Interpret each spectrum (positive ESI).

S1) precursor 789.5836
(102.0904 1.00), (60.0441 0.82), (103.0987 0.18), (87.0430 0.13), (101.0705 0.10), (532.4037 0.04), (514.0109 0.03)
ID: Fragments with one fitting formula: 103.0987 C3H11N4+, 101.0705 C4H9N2O+, 87.0430 C4H7O2+, 60.0441 C2H6NO+. Observed at 576 s.

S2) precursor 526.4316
(526.4327 1.00) precursor, (327.1999 0.79) C14H31O8+ loss of C13H29N, (133.0861 0.32), (283.1746 0.24) C12H27O7+, (509.4024 0.12) C27H57O8+ loss of NH3, (108.9877 0.05), (365.0110 0.05), (54.9335 0.03), (524.8557 0.02)
ID: C27H60NO8+; most likely C27H56O8 as [M+NH4]+. No structure assigned. Likely class: Organooxygen compounds. Observed at 576 s.

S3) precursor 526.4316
(89.0591 1.00), (327.2014 0.56) C14H31O8+ loss of C13H29N, (45.0320 0.49), (133.0863 0.33), (177.1104 0.33), (134.0867 0.20), (327.3569 0.09), (239.1432 0.09), (526.4358 0.08) precursor, (69.0434 0.08)
ID: C27H60NO8+; most likely C27H56O8 as [M+NH4]+. No structure assigned. This scan alone may not settle the call. Observed at 576 s.
Candidates for C27H56O8 [M+NH4]+, with the chance of each: 0.10 CCCCCCCCCCCCCOCCOCCOCCOCCOCCOCCOCCO; 0.09 CCCCCCCCCCCC(C)OCCOCCOCCOCCOCCOCCOCCO (in silico); 0.04 CC(C)CCCCCCCCCCOCCOCCOCCOCCOCCOCCOCCO; 0.04 CCCCC(CCCC)(CCCC)OCCOCCOCCOCCOCCOCCOCCO; 0.73 other

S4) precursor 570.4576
(570.4580 1.00) precursor, (371.2281 0.35) C16H35O9+ loss of C13H29N, (131.0689 0.16) C6H11O3+, (372.2296 0.15), (177.1113 0.08) C8H17O4+, (509.3961 0.08), (283.1716 0.08), (175.0997 0.04) C11H13NO+•, (371.2714 0.04), (553.4346 0.03)
ID: C29H64NO9+; most likely C29H60O9 as [M+NH4]+. No structure assigned. This scan alone may not settle the call. Observed at 577 s.
Candidates for C29H60O9 [M+NH4]+, with the chance of each: 0.19 CCCCCCCCCCCC(C)OCCOCCOCCOCCOCCOCCOCCOCCO; 0.05 CCCCCCCCCCCCCOCCOCCOCCOCCOCCOCCOCCOCCO; 0.76 other

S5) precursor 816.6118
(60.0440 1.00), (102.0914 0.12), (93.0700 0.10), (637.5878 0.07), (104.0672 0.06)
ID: Fragments with one fitting formula: 93.0700 C7H9+, 60.0440 C2H6NO+. Observed at 578 s.

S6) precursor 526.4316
(526.4323 1.00) precursor, (327.2008 0.78) C14H31O8+ loss of C13H29N, (133.0844 0.23), (89.0590 0.14), (239.1526 0.09) C13H21NO3+•, (509.4066 0.06) C27H57O8+ loss of NH3, (509.9135 0.03)
ID: C27H60NO8+; most likely C27H56O8 as [M+NH4]+. No structure assigned. Observed at 579 s.

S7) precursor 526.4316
(45.0328 1.00) C2H5O+, (89.0590 0.68), (60.0429 0.35), (389.3883 0.07)
ID: Best ion formula, uncertain: C27H60NO8+. This scan alone may not settle the call. Observed at 580 s.
Candidates for C27H56O8 [M+NH4]+, with the chance of each: 0.11 CCCCCCCCCCCCCOCCOCCOCCOCCOCCOCCOCCO; 0.03 CCCCCCCCCCCC(C)OCCOCCOCCOCCOCCOCCOCCO (in silico); 0.03 CC(C)CCCCCCCCCCOCCOCCOCCOCCOCCOCCOCCO; 0.83 other

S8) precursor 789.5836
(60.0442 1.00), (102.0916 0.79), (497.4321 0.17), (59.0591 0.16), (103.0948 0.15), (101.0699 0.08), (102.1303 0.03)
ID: Fragments with one fitting formula: 102.0916 C5H12NO+, 101.0699 C4H9N2O+, 60.0442 C2H6NO+, 59.0591 C2H7N2+. Observed at 580 s.

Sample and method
Organism: Thapsia garganica
Preparation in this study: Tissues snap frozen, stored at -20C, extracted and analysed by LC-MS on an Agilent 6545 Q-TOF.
Data set: Thapsia Chemical Defense
Repository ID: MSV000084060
